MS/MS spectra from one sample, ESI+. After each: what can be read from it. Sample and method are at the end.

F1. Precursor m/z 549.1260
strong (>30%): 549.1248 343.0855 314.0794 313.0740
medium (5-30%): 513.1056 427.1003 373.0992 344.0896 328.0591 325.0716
Tentative composition C25H25O14+. Eluted at 2.7 min.
Peak assignments: 313.0740 C10H17O11+; 325.0716 C18H13O6+; 427.1003 C22H19O9+; 513.1056 C25H21O12+ (loss of 2 H2O); 549.1248 C25H25O14+ (precursor)

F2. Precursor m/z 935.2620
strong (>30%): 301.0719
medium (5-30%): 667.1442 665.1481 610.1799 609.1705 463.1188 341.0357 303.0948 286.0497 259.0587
Tentative composition C39H51O26+. Eluted at 2.8 min.
Peak assignments: 259.0587 C14H11O5+; 301.0719 C16H13O6+; 609.1705 C17H37O23+

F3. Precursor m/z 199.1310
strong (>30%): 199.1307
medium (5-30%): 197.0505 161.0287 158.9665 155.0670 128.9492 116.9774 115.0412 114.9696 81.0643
Tentative composition C11H19O3+. The call may need more than this one scan. Eluted at 2.9 min.

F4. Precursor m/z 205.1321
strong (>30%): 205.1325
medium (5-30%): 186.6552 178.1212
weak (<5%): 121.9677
The ion is C10H18N2NaO+. A better scan would help confirm this. Eluted at 2.9 min.
Peak assignments: 178.1212 C9H17NNaO+ (loss of HCN); 205.1325 C10H18N2NaO+ (precursor)

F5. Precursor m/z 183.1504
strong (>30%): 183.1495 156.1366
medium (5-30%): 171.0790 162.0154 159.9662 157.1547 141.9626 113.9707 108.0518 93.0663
Likely formula C10H18N2O ([M+H]+, ion C10H19N2O+). A better scan would help confirm this. Eluted at 3.0 min.
Peak assignments: 156.1366 C9H18NO+ (loss of HCN); 183.1495 C10H19N2O+ (precursor)

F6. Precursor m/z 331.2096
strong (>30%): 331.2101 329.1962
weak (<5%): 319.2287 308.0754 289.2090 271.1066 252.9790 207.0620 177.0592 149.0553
The ion is C15H32NaO6+. This ion alone may not settle the call. Eluted at 3.1 min.

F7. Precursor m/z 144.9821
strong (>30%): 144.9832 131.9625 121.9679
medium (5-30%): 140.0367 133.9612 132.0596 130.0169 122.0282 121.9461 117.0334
Tentative composition C5H2N2NaS+. A better scan would help confirm this. Much of the strong signal is not assigned to this ion. Eluted at 3.3 min.

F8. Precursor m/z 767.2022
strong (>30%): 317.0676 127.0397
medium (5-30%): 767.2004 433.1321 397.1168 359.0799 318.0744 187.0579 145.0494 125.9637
Likely formula C34H38O20 ([M+H]+, ion C34H39O20+). Eluted at 3.3 min.

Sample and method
Species: Citrus sinensis
Instrument: maXis 4G
Extract: ethanol
Material: leaf
Strain: Valencia orange
Study: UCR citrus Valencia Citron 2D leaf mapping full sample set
